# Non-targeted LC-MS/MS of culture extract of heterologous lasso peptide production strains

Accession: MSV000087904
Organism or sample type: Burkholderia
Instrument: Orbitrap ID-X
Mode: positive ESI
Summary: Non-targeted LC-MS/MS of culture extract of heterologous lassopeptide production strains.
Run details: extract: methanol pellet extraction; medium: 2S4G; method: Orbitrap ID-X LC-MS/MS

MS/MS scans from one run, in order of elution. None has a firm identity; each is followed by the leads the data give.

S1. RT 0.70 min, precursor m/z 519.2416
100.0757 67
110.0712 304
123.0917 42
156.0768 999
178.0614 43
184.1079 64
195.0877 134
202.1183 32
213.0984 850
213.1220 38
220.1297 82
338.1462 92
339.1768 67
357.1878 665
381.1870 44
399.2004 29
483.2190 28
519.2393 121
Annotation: Losses from the precursor: C6H10O5 to 357.1878. By mass alone: 156.0768 C6H10N3O2+, 110.0712 C5H8N3+, 100.0757 C5H10NO+. Possible markers: 110.0712 (histidine immonium). Ranked ion formulas (unconfirmed): C20H35N6O10+, score 0.23.

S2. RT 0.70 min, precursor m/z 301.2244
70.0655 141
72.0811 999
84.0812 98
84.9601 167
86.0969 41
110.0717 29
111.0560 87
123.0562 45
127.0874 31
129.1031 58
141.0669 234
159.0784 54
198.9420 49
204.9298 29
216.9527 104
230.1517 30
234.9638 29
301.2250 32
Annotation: By mass alone: 84.0812 C5H10N+, 72.0811 C4H10N+, 70.0655 C4H8N+.

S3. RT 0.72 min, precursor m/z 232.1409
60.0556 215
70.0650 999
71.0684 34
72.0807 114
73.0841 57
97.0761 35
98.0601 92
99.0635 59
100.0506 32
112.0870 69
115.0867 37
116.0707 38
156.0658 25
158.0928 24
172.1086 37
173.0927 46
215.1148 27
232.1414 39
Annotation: [M+H]+ of C8H17N5O3; a weak lead is Arginylglycine, N=C(N)NCCCC(N)C(=O)NCC(=O)O or something close to it. Class: Carboxylic acids and derivatives. (p = 0.63).
Peak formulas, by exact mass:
70.0650: C4H8N+ (loss of C4H10N4O3)
72.0807: C4H10N+ (loss of C4H8N4O3)
98.0601: C5H8NO+ (loss of C3H10N4O2)
112.0870: C5H10N3+ (loss of C3H8N2O3)
173.0927: C7H13N2O3+ (loss of CH5N3)
232.1414: C8H18N5O3+ precursor
Chance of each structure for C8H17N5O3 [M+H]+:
Arginylglycine, N=C(N)NCCCC(N)C(=O)NCC(=O)O (0.63)
other (0.37)

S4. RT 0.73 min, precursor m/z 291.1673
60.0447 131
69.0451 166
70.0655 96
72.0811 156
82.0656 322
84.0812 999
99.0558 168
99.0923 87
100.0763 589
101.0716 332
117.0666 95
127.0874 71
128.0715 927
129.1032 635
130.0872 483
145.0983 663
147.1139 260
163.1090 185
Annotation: Ion C11H23N4O5+, likely [M+H]+ of C11H22N4O5; structure open. (p = 0.75).
Peak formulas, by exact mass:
60.0447: C2H6NO+
69.0451: C3H5N2+
70.0655: C4H8N+
72.0811: C4H10N+
82.0656: C5H8N+
84.0812: C5H10N+
99.0558: C4H7N2O+ (loss of C7H16N2O4)
99.0923: C5H11N2+ (loss of C6H12N2O5)
100.0763: C5H10NO+ (loss of C6H13N3O4)
101.0716: C4H9N2O+ (loss of C7H14N2O4)
117.0666: C4H9N2O2+ (loss of C7H14N2O3)
127.0874: C6H11N2O+ (loss of C5H12N2O4)
128.0715: C6H10NO2+ (loss of C5H13N3O3)
129.1032: C6H13N2O+ (loss of C5H10N2O4)
130.0872: C6H12NO2+ (loss of C5H11N3O3)

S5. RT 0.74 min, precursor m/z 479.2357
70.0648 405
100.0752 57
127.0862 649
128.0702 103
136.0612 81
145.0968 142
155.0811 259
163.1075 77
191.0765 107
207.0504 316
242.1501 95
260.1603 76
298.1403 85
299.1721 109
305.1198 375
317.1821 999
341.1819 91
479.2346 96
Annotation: Losses from the precursor: C6H10O5 to 317.1821, C6H12O6 to 299.1721. By mass alone: 163.1075 C6H15N2O3+, 145.0968 C6H13N2O2+, 70.0648 C4H8N+. Possible markers: 70.0648 (proline immonium). Ranked ion formulas (unconfirmed): C19H35N4O10+, score 0.16.

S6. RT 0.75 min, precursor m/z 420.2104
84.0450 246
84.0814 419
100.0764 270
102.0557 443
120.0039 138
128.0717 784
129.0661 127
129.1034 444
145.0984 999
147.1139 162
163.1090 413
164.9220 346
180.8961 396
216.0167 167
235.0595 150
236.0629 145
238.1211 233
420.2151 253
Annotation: By mass alone: 129.0661 C5H9N2O2+, 84.0814 C5H10N+, 84.0450 C4H6NO+. Possible markers: 84.0814 (lysine or pipecolate immonium), 84.0450 (glutamate or glutamine fragment).

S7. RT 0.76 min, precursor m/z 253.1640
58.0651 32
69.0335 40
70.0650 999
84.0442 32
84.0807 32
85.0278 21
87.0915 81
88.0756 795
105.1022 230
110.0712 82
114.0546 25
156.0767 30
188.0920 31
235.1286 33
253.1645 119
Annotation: By mass alone: 110.0712 C5H8N3+, 105.1022 C4H13N2O+, 88.0756 C4H10NO+, 87.0915 C4H11N2+, 70.0650 C4H8N+. Possible markers: 70.0650 (proline immonium).

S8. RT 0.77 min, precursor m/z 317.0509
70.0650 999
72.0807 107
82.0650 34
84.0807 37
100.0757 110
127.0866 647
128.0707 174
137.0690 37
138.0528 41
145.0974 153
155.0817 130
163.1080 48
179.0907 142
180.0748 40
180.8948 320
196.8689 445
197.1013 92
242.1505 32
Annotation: By mass alone: 100.0757 C5H10NO+, 72.0807 C4H10N+, 70.0650 C4H8N+. Possible markers: 70.0650 (proline immonium).

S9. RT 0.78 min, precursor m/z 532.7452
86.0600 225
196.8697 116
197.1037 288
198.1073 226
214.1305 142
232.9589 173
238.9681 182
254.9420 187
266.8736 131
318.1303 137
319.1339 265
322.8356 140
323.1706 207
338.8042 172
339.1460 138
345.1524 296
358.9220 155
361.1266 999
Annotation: By mass alone: 86.0600 C4H8NO+.

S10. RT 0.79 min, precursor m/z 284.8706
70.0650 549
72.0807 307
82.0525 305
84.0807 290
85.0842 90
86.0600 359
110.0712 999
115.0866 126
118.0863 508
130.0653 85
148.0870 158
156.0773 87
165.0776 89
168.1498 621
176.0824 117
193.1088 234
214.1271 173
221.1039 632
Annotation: By mass alone: 84.0807 C5H10N+, 72.0807 C4H10N+, 70.0650 C4H8N+. Possible markers: 84.0807 (lysine or pipecolate immonium), 70.0650 (proline immonium).

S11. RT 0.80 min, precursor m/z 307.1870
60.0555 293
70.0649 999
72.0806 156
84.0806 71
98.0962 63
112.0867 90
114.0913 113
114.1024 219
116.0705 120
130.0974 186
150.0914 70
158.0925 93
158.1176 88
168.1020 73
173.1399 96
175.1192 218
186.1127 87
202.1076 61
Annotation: By mass alone: 173.1399 C7H17N4O+, 158.1176 C8H16NO2+, 158.0925 C6H12N3O2+, 130.0974 C5H12N3O+, 116.0705 C5H10NO2+, 114.1024 C5H12N3+, 114.0913 C6H12NO+, 112.0867 C5H10N3+, 98.0962 C6H12N+, 84.0806 C5H10N+, 72.0806 C4H10N+, 70.0649 C4H8N+. Possible markers: 70.0649 (proline immonium).

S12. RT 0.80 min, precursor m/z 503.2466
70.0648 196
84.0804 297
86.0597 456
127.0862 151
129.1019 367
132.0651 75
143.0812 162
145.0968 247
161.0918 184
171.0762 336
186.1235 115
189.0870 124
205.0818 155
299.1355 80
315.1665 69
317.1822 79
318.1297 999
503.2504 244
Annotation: By mass alone: 171.0762 C7H11N2O3+, 161.0918 C6H13N2O3+, 145.0968 C6H13N2O2+, 143.0812 C6H11N2O2+, 132.0651 C5H10NO3+, 86.0597 C4H8NO+, 84.0804 C5H10N+, 70.0648 C4H8N+. Possible markers: 84.0804 (lysine or pipecolate immonium), 70.0648 (proline immonium).

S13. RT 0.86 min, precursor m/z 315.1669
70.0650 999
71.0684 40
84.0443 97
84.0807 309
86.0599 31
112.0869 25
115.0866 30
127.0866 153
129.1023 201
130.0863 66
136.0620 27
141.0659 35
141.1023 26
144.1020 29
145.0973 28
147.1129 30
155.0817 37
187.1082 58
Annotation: Best ion formula, uncertain: C13H23N4O5+. (p = 0.64).
Peak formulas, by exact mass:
70.0650: C4H8N+
84.0443: C4H6NO+
84.0807: C5H10N+
127.0866: C6H11N2O+ (loss of C7H12N2O4)
129.1023: C6H13N2O+ (loss of C7H10N2O4)
130.0863: C6H12NO2+ (loss of C7H11N3O3)
187.1082: C8H15N2O3+ (loss of C5H8N2O2)

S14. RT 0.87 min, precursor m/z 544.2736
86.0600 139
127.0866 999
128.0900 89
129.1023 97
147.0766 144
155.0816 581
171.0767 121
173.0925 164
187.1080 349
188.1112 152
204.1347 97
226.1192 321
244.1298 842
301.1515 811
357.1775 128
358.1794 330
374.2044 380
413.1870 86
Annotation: Best ion formula, uncertain: C22H38N7O9+. Another ion of the same compound would help confirm this. (p = 0.83).
Peak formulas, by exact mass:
86.0600: C4H8NO+
127.0866: C6H11N2O+
129.1023: C6H13N2O+
147.0766: C5H11N2O3+
155.0816: C7H11N2O2+
171.0767: C7H11N2O3+
173.0925: C7H13N2O3+
187.1080: C8H15N2O3+
204.1347: C8H18N3O3+
226.1192: C10H16N3O3+
301.1515: C12H21N4O5+
357.1775: C15H25N4O6+ (loss of C7H13N3O3)
374.2044: C15H28N5O6+ (loss of C7H10N2O3)

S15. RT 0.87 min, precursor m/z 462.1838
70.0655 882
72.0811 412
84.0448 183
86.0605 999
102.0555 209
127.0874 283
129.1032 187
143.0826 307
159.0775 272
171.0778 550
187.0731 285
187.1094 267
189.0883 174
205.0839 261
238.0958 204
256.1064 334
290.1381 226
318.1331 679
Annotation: By mass alone: 102.0555 C4H8NO2+, 86.0605 C4H8NO+, 84.0448 C4H6NO+, 72.0811 C4H10N+, 70.0655 C4H8N+. Possible markers: 84.0448 (glutamate or glutamine fragment), 70.0655 (proline immonium).
